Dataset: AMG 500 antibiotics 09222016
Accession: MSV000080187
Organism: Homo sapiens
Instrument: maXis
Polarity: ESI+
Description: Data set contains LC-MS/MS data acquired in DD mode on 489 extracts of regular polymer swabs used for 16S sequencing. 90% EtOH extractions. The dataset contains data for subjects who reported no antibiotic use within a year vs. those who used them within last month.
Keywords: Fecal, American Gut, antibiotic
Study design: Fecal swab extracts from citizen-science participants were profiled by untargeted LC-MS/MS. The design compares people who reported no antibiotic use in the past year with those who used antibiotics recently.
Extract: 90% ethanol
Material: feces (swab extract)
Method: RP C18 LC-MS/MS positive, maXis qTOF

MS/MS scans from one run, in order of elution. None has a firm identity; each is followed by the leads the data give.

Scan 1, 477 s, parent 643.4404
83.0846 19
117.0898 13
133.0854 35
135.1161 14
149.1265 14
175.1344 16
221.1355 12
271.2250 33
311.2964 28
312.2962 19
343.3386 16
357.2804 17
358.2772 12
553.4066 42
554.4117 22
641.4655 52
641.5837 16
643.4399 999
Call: Low-mass fragments fit 135.1161 C10H15+, 133.0854 C6H13O3+. Commonly read as 133.0854 (polyethylene glycol unit), though other structures fit.

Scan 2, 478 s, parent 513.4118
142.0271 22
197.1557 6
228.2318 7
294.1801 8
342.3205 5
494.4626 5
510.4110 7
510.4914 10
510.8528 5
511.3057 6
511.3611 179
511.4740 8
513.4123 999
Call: Tentative composition C28H58NaO6+. Another ion of the same compound would help confirm this.

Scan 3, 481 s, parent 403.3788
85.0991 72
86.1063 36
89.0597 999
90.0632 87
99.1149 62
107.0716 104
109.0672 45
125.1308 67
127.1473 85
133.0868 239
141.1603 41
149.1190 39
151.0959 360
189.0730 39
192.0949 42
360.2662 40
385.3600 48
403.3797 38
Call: Likely formula C24H50O4 ([M+H]+, ion C24H51O4+). This scan alone may not settle the call.
Ranked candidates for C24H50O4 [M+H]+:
2-[2-(2-octadecoxyethoxy)ethoxy]ethanol, CCCCCCCCCCCCCCCCCCOCCOCCOCCO: 0.31
other: 0.69
Fragment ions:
127.1473 C9H19+
151.0959 C6H15O4+
403.3797 C24H51O4+ precursor

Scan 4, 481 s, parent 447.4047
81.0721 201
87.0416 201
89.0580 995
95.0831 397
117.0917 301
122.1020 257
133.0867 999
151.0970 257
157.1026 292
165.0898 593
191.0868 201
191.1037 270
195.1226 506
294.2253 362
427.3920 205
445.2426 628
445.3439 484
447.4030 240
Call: Tentative composition C26H55O5+. Much of the strong signal is not assigned to this ion.

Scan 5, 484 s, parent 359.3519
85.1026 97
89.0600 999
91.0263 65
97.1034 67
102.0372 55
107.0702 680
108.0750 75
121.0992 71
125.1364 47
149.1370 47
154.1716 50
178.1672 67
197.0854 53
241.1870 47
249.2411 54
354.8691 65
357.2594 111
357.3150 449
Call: Tentative composition C22H47O3+. This scan alone may not settle the call.
Ranked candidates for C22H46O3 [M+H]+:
2-(2-octadecoxyethoxy)ethanol, CCCCCCCCCCCCCCCCCCOCCOCCO: 0.14
2-methoxy-3-octadecoxypropan-1-ol, CCCCCCCCCCCCCCCCCCOCC(CO)OC: 0.09
1-methoxy-3-octadecoxypropan-2-ol, CCCCCCCCCCCCCCCCCCOCC(O)COC: 0.07
2-[2-(16-methylheptadecoxy)ethoxy]ethanol, CC(C)CCCCCCCCCCCCCCCOCCOCCO: 0.06
4-octadecoxybutane-1,3-diol, CCCCCCCCCCCCCCCCCCOCC(O)CCO: 0.04
other: 0.60
Fragment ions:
107.0702 C4H11O3+

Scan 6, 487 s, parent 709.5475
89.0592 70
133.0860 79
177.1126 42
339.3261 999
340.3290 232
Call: Tentative composition C38H77O11+. Another ion of the same compound would help confirm this.

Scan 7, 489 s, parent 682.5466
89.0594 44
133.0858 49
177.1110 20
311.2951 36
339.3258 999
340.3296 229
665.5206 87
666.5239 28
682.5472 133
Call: Likely formula C36H72O10 ([M+NH4]+, ion C36H76NO10+).

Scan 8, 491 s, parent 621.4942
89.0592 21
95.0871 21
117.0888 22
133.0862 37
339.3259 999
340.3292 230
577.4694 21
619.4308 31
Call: Tentative composition C34H69O9+. Another ion of the same compound would help confirm this.

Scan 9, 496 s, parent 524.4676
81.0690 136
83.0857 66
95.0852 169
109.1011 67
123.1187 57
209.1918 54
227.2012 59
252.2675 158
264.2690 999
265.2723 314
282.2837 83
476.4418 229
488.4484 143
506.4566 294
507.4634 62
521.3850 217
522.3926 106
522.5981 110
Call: Ion formula C32H62NO4+; adduct and structure open.

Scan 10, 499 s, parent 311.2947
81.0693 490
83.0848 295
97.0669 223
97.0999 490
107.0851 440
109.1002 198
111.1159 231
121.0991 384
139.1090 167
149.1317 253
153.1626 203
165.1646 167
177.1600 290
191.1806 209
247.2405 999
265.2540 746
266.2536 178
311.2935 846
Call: Likely the lipid FA 18:1 ethyl ester (C20H38O2, [M+H]+).
Fragment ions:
81.0693 C6H9+
83.0848 C6H11+
97.0999 C7H13+
107.0851 C8H11+
109.1002 C8H13+
111.1159 C8H15+
149.1317 C11H17+
153.1626 C11H21+
247.2405 C18H31+ loss of C2H8O2
311.2935 C20H39O2+ precursor

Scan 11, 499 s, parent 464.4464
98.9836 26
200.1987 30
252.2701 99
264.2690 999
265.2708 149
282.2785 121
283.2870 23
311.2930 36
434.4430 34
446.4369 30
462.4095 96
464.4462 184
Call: Ion formula C30H58NO2+; adduct and structure open. Another ion of the same compound would help confirm this.

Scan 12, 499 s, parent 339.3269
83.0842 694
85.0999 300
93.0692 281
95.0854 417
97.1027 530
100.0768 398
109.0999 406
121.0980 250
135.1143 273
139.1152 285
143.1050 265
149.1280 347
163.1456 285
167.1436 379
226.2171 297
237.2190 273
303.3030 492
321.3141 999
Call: Ion formula C22H43O2+; adduct and structure open.

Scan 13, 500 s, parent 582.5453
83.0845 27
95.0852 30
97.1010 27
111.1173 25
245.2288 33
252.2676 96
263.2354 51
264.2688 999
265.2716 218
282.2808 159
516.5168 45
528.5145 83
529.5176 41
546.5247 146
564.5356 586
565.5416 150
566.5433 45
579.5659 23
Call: Ion formula C36H72NO4+; adduct and structure open.

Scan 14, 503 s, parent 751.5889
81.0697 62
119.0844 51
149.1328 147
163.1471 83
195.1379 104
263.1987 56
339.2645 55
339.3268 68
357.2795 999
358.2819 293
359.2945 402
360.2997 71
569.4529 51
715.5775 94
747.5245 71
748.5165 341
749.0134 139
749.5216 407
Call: Low-mass fragments fit 163.1471 C12H19+, 81.0697 C6H9+.

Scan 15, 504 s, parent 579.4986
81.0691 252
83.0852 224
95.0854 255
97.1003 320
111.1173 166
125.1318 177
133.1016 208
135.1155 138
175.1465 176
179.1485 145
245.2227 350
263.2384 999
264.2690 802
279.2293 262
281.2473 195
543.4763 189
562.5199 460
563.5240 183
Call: Tentative composition C36H67O5+.

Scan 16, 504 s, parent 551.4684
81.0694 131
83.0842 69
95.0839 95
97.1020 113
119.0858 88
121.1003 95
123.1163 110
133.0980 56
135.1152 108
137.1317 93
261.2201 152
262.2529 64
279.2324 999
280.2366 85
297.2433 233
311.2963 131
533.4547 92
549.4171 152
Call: Low-mass fragments fit 137.1317 C10H17+, 123.1163 C9H15+, 121.1003 C9H13+, 81.0694 C6H9+.

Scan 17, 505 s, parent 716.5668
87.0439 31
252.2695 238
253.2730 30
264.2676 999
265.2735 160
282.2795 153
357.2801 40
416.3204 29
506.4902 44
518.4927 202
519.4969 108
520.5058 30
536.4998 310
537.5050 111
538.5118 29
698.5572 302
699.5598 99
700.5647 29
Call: Likely formula C40H77NO9 ([M+H]+, ion C40H78NO9+).

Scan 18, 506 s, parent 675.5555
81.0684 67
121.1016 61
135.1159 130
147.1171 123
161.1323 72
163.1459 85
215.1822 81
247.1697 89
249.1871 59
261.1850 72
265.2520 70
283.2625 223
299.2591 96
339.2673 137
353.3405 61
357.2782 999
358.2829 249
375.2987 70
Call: Likely formula C42H74O6 ([M+H]+, ion C42H75O6+). Class: Steroids and steroid derivatives.
Ranked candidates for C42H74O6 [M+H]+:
CCCCCCC(O)CCCCCCCCCCC(=O)OC1CCC2(C)C(CCC3C2CC(O)C2(C)C(C(C)CCC(=O)O)CCC32)C1 (in silico): 0.08
CCCCCCC(O)CCCCCCCCCCC(=O)OC1CCC2(C)C(C1)CC(O)C1C2CCC2(C)C(C(C)CCC(=O)O)CCC12 (in silico): 0.06
other: 0.86
Fragment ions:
121.1016 C9H13+
135.1159 C10H15+
147.1171 C11H15+
161.1323 C12H17+
261.1850 C17H25O2+
265.2520 C18H33O+
283.2625 C18H35O2+
339.2673 C24H35O+
353.3405 C23H45O2+
357.2782 C24H37O2+

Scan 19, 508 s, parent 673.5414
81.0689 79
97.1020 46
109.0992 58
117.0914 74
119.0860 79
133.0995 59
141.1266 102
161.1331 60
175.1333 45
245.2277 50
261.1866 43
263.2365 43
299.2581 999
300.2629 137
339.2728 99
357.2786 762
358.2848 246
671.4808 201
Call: Tentative composition C42H73O6+. This scan alone may not settle the call.
Fragment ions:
81.0689 C6H9+
117.0914 C6H13O2+
119.0860 C9H11+
141.1266 C9H17O+
175.1333 C9H19O3+
263.2365 C18H31O+
299.2581 C18H35O3+
357.2786 C24H37O2+

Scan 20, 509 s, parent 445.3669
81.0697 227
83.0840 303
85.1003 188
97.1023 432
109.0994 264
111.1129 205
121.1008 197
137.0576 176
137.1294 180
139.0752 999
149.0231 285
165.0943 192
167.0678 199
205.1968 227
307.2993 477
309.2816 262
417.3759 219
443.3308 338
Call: Low-mass fragments fit 139.0752 C8H11O2+, 121.1008 C9H13+, 81.0697 C6H9+.

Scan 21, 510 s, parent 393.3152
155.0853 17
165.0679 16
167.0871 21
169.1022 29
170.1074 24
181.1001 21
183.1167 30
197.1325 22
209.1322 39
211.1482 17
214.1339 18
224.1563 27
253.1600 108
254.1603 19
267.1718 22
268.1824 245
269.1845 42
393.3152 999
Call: Tentative composition C28H41O+. This scan alone may not settle the call.

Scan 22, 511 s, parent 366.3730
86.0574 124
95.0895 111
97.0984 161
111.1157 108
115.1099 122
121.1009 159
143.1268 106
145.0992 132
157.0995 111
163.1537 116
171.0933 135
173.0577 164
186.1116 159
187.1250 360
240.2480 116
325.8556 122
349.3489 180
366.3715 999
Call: Tentative composition C24H48NO+.

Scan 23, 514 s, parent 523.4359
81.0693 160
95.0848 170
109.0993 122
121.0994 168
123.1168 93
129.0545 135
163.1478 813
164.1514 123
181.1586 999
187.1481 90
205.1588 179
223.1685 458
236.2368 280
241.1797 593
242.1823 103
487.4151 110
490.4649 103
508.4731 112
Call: Likely formula C32H58O5 ([M+H]+, ion C32H59O5+).
Fragment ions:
81.0693 C6H9+
95.0848 C7H11+
123.1168 C9H15+
129.0545 C6H9O3+
163.1478 C12H19+
181.1586 C12H21O+
187.1481 C14H19+
205.1588 C14H21O+
223.1685 C14H23O2+
241.1797 C14H25O3+

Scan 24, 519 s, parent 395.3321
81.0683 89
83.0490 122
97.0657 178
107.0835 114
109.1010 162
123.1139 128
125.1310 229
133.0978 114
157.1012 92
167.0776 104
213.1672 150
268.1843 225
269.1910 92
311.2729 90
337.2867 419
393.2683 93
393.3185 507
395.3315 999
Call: Ion formula C28H43O+; adduct and structure open. This scan alone may not settle the call.

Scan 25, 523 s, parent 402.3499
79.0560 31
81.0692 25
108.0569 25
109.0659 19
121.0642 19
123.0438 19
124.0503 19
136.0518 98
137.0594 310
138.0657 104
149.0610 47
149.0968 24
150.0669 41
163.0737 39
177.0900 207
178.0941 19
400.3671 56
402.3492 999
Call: Low-mass fragments fit 137.0594 C8H9O2+, 124.0503 C5H6N3O+, 123.0438 C7H7O2+, 121.0642 C8H9O+, 81.0692 C6H9+.
